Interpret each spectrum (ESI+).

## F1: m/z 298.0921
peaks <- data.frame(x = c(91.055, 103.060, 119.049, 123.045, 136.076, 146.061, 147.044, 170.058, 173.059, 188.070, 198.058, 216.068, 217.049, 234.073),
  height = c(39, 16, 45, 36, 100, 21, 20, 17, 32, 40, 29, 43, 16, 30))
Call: C13H16NO7+; most likely C13H15NO7 as [M+H]+. No structure assigned. RT = 3.6 min.
Annotated peaks: 91.055 C7H7+; 119.049 C8H7O+; 123.045 C7H7O2+; 136.076 C8H10NO+; 146.061 C9H8NO+; 147.044 C9H7O2+; 170.058 C8H10O4+•; 173.059 C11H9O2+; 188.070 C11H10NO2+; 217.049 C12H9O4+ (loss of CH7NO3)
Candidates for C13H15NO7 [M+H]+, with the chance of each: O=C(O)CC(O)C(=O)NC(Cc1ccc(O)cc1)C(=O)O 0.39; none of these 0.61

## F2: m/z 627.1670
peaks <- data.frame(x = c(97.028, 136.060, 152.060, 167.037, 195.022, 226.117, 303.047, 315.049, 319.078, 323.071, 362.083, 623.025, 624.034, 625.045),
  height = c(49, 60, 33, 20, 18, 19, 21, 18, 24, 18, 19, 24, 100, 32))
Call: Tentative composition C21H28N10O11P+. RT = 3.5 min.
Annotated peaks: 97.028 C5H5O2+; 136.060 C4H10NO4+
Candidates for C21H27N10O11P [M+H]+, with the chance of each: COC1C(CO)OC(n2cnc3c(=O)[nH]c(N)nc32)C1OP(=O)(O)OCC1OC(n2cnc3c(N)ncnc32)C(O)C1O 0.22; CCOC1C(COP(=O)(O)OC2C(O)OC(n3cnc4c(=O)[nH]c(N)nc43)C2O)OC(n2cnc3c(N)ncnc32)C1O 0.06; CCOC1C(COP(=O)(O)OC2C(O)C(O)OC2n2cnc3c(=O)[nH]c(N)nc32)OC(n2cnc3c(N)ncnc32)C1O 0.03; none of these 0.69

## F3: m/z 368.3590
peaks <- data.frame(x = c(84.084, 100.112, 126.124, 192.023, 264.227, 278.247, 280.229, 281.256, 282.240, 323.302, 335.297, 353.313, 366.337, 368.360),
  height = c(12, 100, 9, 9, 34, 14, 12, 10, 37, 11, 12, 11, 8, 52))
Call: Losses from the precursor: C2H7N to 323.302. Fragments with one fitting formula: 100.112 C6H14N+. No formula scored well. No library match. RT = 5.2 min

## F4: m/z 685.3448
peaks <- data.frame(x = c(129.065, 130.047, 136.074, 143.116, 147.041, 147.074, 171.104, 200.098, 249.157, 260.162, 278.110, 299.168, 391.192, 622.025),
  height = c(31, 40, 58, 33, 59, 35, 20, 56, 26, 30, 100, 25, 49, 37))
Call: Fragments with one fitting formula: 129.065 C5H9N2O2+. No formula scored well. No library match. RT = 5.2 min

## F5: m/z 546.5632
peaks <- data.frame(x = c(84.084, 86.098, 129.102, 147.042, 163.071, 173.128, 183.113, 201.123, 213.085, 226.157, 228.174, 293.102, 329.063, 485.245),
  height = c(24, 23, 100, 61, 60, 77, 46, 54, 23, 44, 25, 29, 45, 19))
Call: No formula scored well. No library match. RT = 4.4 min

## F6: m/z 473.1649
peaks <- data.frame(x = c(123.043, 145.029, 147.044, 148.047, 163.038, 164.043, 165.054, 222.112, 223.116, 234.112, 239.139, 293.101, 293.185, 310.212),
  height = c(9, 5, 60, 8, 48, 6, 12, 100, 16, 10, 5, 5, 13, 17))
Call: Tentative composition C21H29O12+. RT = 4.4 min

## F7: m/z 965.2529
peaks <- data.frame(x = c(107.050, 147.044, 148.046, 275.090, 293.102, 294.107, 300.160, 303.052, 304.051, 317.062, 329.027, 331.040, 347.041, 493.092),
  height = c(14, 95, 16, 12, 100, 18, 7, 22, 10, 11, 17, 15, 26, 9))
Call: Tentative composition C43H49O25+. RT = 5.4 min.
Annotated peaks: 147.044 C9H7O2+; 275.090 C15H15O5+; 293.102 C15H17O6+; 303.052 C15H11O7+; 329.027 C16H9O8+; 347.041 C16H11O9+; 493.092 C29H17O8+

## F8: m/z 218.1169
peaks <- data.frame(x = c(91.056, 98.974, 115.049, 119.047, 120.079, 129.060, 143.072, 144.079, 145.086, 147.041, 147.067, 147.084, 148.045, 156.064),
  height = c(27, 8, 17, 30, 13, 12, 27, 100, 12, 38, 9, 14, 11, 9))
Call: Composition C13H16NO2+; not identified further. This scan alone may not settle the call. Some main peaks are unassigned, so the spectrum may be mixed. RT = 3.5 min

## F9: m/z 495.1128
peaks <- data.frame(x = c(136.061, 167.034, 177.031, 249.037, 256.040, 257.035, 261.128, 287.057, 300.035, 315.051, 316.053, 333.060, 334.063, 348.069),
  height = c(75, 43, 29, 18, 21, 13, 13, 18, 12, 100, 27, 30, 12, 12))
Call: Tentative composition C22H23O13+. RT = 3.5 min.
Annotated peaks: 167.034 C8H7O4+; 261.128 C19H17O+; 287.057 C15H11O6+; 315.051 C16H11O7+; 333.060 C16H13O8+; 348.069 C13H16O11+•

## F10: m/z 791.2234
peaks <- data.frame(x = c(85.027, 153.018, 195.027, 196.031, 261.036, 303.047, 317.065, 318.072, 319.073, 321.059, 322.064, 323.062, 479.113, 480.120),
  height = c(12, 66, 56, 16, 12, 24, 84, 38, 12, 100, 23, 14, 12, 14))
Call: Tentative composition C33H43O22+. RT = 3.5 min.
Annotated peaks: 153.018 C7H5O4+; 195.027 C9H7O5+; 303.047 C15H11O7+; 317.065 C16H13O7+; 318.072 C16H14O7+•; 321.059 C15H13O8+

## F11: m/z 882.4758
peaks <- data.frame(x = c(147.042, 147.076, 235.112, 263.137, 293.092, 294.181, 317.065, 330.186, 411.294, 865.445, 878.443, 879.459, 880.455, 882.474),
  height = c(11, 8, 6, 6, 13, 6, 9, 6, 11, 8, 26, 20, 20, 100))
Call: Losses from the precursor: NH3 to 865.445. Fragments with one fitting formula: 147.076 C5H11N2O3+. No formula scored well. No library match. RT = 5.3 min

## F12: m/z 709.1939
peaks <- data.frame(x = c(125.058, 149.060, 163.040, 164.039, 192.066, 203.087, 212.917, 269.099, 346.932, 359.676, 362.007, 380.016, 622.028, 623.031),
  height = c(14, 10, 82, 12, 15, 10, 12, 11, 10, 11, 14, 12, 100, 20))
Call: Tentative composition C32H37O18+. This ion alone may not settle the call. Some main peaks are unassigned, so the spectrum may be mixed. RT = 2.7 min

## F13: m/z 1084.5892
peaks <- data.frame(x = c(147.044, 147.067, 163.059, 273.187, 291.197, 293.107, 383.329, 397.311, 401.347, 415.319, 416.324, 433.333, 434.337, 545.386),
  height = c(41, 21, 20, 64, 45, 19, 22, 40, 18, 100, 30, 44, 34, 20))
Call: Tentative composition C51H90NO23+. Class: Steroids and steroid derivatives. RT = 5.5 min.
Annotated peaks: 147.044 C9H7O2+; 163.059 C6H11O5+; 291.197 C21H25N+•; 383.329 C27H43O+; 397.311 C27H41O2+; 415.319 C27H43O3+; 434.337 C27H46O4+•

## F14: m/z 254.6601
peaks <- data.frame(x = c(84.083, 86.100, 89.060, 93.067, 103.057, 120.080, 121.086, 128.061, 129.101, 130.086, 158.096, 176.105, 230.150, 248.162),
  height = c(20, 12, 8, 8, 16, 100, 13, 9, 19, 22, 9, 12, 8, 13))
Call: No formula scored well. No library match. RT = 3.3 min

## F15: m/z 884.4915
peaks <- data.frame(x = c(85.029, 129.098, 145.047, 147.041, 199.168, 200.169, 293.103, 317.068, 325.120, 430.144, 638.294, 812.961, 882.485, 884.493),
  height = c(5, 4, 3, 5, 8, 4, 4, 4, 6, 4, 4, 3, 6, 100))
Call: Fragments with one fitting formula: 85.029 C4H5O2+. No formula scored well. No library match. RT = 5.2 min

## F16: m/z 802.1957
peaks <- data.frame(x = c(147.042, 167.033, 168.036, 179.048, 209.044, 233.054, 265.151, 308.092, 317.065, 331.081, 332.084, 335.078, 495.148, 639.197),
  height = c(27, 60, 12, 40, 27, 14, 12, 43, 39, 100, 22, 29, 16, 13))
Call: C32H40N3O19S+; most likely C32H39N3O19S as [M+H]+. No structure assigned. This scan alone may not settle the call. RT = 3.9 min.
Annotated peaks: 147.042 C7H5N3O+•; 167.033 C8H7O4+; 209.044 C10H9O5+; 233.054 C11H9N2O4+

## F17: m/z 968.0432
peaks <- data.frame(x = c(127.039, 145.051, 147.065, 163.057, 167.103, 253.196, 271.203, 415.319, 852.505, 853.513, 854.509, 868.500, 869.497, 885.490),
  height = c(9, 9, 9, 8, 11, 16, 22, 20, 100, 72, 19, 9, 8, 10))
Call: No formula scored well. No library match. RT = 5.7 min

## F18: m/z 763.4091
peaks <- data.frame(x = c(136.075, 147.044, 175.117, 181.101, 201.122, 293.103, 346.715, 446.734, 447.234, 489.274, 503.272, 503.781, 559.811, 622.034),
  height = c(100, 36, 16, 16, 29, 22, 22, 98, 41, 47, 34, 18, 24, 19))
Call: No formula scored well. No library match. RT = 5.1 min

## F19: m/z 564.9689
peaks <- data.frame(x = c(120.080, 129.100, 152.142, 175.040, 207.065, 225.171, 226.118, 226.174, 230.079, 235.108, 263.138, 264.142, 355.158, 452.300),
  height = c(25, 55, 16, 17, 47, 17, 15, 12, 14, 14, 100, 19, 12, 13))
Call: No formula scored well. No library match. RT = 5.4 min

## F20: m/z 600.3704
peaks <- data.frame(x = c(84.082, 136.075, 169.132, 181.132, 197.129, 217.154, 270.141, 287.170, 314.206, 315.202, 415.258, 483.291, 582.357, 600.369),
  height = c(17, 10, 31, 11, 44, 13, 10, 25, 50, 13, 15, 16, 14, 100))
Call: Tentative composition C27H50N7O8+. RT = 3.6 min.
Annotated peaks: 136.075 C8H10NO+; 169.132 C9H17N2O+; 181.132 C10H17N2O+; 197.129 C10H17N2O2+; 217.154 C10H21N2O3+; 270.141 C7H20N5O6+; 287.170 C12H23N4O4+; 315.202 C14H27N4O4+; 415.258 C24H35N2O4+; 582.357 C27H48N7O7+ (loss of H2O); 600.369 C27H50N7O8+ (precursor)

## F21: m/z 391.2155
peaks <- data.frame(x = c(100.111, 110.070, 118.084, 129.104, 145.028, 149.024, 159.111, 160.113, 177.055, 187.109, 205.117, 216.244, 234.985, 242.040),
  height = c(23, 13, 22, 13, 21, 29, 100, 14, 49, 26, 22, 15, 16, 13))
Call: Fragments with one fitting formula: 100.111 C6H14N+. No formula scored well. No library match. RT = 3.6 min

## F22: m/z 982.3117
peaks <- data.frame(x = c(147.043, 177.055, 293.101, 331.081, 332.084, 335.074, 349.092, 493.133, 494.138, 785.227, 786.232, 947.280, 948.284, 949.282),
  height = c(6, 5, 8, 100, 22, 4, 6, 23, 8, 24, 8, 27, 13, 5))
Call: Tentative composition C44H56NO24+. This ion alone may not settle the call. RT = 4.9 min.
Annotated peaks: 147.043 C9H7O2+; 177.055 C10H9O3+; 293.101 C15H17O6+; 331.081 C17H15O7+; 349.092 C17H17O8+; 493.133 C23H25O12+; 785.227 C38H41O18+; 947.280 C44H51O23+ (loss of H2O + NH3)

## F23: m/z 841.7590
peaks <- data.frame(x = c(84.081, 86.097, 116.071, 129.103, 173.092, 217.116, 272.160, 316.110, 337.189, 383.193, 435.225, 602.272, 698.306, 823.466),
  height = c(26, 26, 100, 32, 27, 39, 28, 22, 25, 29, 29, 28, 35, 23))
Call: Fragments with one fitting formula: 129.103 C6H13N2O+, 116.071 C5H10NO2+, 86.097 C5H12N+, 84.081 C5H10N+. No formula scored well. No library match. RT = 5.0 min

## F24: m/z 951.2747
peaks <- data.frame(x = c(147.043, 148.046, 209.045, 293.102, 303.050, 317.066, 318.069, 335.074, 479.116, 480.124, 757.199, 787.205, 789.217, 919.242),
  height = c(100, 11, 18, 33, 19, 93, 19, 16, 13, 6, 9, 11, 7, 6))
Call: Tentative composition C43H49O24+. The selected precursor is its M+2 isotope peak. RT = 4.4 min

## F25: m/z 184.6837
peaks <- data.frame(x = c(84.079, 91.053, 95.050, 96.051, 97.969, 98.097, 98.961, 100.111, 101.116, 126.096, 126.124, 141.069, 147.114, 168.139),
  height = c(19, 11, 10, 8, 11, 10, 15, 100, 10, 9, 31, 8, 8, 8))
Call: No formula scored well. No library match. RT = 5.2 min

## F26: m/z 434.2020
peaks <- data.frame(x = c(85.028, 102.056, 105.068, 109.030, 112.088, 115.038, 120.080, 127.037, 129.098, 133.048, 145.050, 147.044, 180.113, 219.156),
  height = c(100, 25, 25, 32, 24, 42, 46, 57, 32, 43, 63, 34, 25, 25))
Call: Tentative composition C19H32NO10+. RT = 4.5 min

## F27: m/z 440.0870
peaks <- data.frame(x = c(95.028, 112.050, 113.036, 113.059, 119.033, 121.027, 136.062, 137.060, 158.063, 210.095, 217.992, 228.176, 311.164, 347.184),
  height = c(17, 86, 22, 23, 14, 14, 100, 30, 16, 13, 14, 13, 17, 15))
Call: No formula scored well. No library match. RT = 2.4 min

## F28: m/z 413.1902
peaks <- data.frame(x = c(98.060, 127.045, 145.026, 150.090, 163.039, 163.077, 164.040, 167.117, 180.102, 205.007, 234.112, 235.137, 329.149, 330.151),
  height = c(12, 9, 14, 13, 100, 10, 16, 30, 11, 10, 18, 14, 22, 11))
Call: Tentative composition C19H29N2O8+. This scan alone may not settle the call. RT = 3.1 min.
Annotated peaks: 98.060 C5H8NO+; 163.039 C9H7O3+; 167.117 C9H15N2O+; 180.102 C10H14NO2+; 205.007 C5H5N2O7+; 234.112 C13H16NO3+; 235.137 C17H17N+•; 329.149 C18H21N2O4+ (loss of CH8O4)
Candidates for C19H28N2O8 [M+H]+, with the chance of each: O=C(C=Cc1ccc(O)c(O)c1)NCCCCNCC(=O)C(O)C(O)C(O)CO (in silico) 0.10; none of these 0.90

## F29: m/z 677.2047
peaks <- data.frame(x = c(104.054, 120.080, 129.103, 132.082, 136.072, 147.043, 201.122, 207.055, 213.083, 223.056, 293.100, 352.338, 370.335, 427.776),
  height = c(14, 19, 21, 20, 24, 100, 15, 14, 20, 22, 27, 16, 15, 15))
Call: Fragments with one fitting formula: 129.103 C6H13N2O+. No formula scored well. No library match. RT = 5.4 min

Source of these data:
Organism: Solanum tuberosum
Mass spectrometer: maXis Impact
Material: potato tuber
Strain: Purple Majesty
Method: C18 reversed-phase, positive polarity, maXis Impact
Flesh color: Purple
Treatment: Steamed
Data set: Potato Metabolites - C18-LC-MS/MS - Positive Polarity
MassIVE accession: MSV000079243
